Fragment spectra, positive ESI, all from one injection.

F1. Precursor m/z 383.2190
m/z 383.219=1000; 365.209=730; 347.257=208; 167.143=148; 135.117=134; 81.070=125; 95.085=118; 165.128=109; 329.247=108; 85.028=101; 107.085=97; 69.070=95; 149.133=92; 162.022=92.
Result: [M+Na]+ of C22H32O4, probably Iloprost, CC#CCC(C)C(O)C=CC1C(O)CC2CC(=CCCCC(=O)O)CC21. It comes off at 227 s.
Structure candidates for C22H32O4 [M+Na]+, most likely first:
  0.80 Iloprost, CC#CCC(C)C(O)C=CC1C(O)CC2CC(=CCCCC(=O)O)CC21
  0.20 not listed
Peaks:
  m/z 69.070 C5H9+
  m/z 81.070 C6H9+ from *C(C)CC#CC
  m/z 85.028 C4H5O2+
  m/z 95.085 C7H11+
  m/z 107.085 C8H11+
  m/z 135.117 C10H15+
  m/z 149.133 C11H17+
  m/z 165.128 C11H17O+
  m/z 167.143 C11H19O+
  m/z 365.209 C22H30NaO3+
  m/z 383.219 C22H32NaO4+ precursor

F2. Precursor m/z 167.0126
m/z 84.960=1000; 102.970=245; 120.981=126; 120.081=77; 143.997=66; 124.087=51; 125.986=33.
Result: Reads as inorganic or metal-containing ion. It comes off at 227 s.

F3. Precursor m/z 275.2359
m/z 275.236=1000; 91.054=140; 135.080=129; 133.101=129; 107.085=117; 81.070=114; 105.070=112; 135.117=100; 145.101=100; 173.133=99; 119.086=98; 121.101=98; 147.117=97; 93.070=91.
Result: Fragments with one fitting formula: 173.133 C13H17+, 147.117 C11H15+, 145.101 C11H13+, 135.117 C10H15+, 135.080 C9H11O+, 133.101 C10H13+, 121.101 C9H13+, 119.086 C9H11+, 107.085 C8H11+, 105.070 C8H9+, 93.070 C7H9+, 91.054 C7H7+, 81.070 C6H9+. Possible markers: 91.054 (benzyl or tropylium). No formula scored well. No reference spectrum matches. It comes off at 230 s.

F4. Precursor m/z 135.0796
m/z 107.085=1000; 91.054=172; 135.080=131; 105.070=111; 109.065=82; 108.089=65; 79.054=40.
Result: C9H11O+; most likely C9H10O as [M+H]+. No structure assigned. Class: Benzene and substituted derivatives. It comes off at 231 s.
Structure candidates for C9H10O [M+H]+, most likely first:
  0.15 3,4-Dimethylbenzaldehyde, Cc1ccc(C=O)cc1C
  0.07 2,4-Dimethylbenzaldehyde, Cc1ccc(C=O)c(C)c1
  0.04 3,5-Dimethylbenzaldehyde, Cc1cc(C)cc(C=O)c1
  0.74 not listed
Peaks:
  m/z 79.054 C6H7+
  m/z 91.054 C7H7+
  m/z 105.070 C8H9+
  m/z 107.085 C8H11+
  m/z 109.065 C7H9O+
  m/z 135.080 C9H11O+ precursor

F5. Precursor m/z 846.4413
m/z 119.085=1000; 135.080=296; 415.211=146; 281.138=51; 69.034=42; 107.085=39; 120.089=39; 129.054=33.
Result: Tentative composition C48H64NO12+. This ion alone may not settle the call. It comes off at 232 s.
Peaks:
  m/z 69.034 C4H5O+
  m/z 119.085 C9H11+
  m/z 135.080 C9H11O+
  m/z 281.138 C15H21O5+
  m/z 415.211 C24H31O6+

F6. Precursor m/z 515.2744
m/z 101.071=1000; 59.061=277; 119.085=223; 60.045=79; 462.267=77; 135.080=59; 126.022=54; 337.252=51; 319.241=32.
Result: Fragments with one fitting formula: 135.080 C9H11O+, 119.085 C9H11+, 101.071 C4H9N2O+, 60.045 C2H6NO+, 59.061 C2H7N2+. Formula candidates: C28H39N2O7+, score 0.46. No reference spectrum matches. It comes off at 232 s.

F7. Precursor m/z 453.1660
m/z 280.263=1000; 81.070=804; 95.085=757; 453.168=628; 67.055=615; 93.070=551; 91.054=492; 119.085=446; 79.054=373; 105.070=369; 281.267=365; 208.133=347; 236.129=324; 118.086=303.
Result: Tentative composition C24H30KO6+. It comes off at 233 s.
Peaks:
  m/z 67.055 C5H7+
  m/z 79.054 C6H7+
  m/z 81.070 C6H9+
  m/z 91.054 C7H7+
  m/z 93.070 C7H9+
  m/z 95.085 C7H11+
  m/z 105.070 C8H9+
  m/z 119.085 C9H11+
  m/z 453.168 C24H30KO6+ precursor

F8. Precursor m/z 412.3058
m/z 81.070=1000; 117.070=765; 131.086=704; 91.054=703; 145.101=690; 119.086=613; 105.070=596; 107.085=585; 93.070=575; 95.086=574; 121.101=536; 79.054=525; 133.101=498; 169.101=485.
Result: C23H42NO5+; most likely C23H41NO5 as [M+H]+. No structure assigned. It comes off at 236 s.
Peaks:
  m/z 79.054 C6H7+
  m/z 81.070 C6H9+
  m/z 91.054 C7H7+
  m/z 93.070 C7H9+
  m/z 95.086 C7H11+
  m/z 105.070 C8H9+
  m/z 107.085 C8H11+
  m/z 117.070 C9H9+
  m/z 119.086 C9H11+
  m/z 121.101 C9H13+
  m/z 131.086 C10H11+
  m/z 133.101 C10H13+
  m/z 145.101 C11H13+
  m/z 169.101 C13H13+

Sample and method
Source given for the study: environmental samples
Acquired on: Q Exactive
Preparation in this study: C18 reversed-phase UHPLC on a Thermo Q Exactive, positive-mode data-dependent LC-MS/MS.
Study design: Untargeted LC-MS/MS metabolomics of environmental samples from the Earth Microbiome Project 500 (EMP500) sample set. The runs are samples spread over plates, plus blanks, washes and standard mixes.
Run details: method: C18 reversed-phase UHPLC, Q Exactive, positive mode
Dataset: EMP 500 Metabolomics
Keywords: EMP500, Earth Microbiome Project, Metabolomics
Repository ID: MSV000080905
